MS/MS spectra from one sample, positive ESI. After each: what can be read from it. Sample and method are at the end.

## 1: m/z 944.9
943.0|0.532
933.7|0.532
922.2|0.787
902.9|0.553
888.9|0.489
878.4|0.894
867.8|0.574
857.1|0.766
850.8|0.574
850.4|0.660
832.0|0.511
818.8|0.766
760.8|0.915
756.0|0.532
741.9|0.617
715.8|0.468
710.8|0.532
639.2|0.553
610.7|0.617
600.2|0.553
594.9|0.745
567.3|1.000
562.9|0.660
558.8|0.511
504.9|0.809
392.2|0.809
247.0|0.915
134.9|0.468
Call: Best ion formula, uncertain: C60H114NO6+. Observed at 225 s.

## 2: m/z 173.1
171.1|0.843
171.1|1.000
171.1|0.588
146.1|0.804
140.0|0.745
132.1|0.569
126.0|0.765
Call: Best ion formula, uncertain: C11H9O2+. Observed at 470 s.

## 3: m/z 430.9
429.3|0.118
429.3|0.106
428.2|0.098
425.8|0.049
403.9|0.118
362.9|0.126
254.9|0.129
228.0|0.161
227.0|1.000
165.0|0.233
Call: Reads as inorganic or metal-containing ion. Observed at 535 s.

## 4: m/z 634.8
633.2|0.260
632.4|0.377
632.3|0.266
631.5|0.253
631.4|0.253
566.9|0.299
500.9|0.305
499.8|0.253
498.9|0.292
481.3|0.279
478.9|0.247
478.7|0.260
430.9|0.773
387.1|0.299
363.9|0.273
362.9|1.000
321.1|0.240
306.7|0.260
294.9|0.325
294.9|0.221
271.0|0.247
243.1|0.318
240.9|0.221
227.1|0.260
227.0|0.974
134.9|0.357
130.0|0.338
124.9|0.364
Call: Reads as inorganic or metal-containing ion. Observed at 537 s.

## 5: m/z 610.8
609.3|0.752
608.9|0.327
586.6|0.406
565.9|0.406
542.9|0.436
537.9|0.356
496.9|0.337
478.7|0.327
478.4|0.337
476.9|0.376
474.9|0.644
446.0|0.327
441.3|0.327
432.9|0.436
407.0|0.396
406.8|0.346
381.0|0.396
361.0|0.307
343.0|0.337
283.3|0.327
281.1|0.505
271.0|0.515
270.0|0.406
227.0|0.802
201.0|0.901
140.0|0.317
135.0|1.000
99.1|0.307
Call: Reads as inorganic or metal-containing ion. Observed at 537 s.

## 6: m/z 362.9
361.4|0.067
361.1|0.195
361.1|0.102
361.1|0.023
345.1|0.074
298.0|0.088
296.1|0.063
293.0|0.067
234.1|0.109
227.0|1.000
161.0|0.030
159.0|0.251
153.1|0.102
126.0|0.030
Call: Reads as inorganic or metal-containing ion. Observed at 589 s.

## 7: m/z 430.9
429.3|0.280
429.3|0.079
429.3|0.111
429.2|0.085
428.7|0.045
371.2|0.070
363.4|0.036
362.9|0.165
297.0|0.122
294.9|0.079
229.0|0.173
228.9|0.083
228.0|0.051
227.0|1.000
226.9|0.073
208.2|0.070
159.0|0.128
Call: Reads as inorganic or metal-containing ion. Observed at 596 s.

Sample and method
Species: Homo sapiens
Acquired on: maXis
Preparation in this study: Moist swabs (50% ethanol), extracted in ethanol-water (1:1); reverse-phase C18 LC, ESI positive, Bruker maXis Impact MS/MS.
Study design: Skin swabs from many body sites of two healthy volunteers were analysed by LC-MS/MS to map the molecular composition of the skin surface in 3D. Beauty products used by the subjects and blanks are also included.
Material: skin swab
Project: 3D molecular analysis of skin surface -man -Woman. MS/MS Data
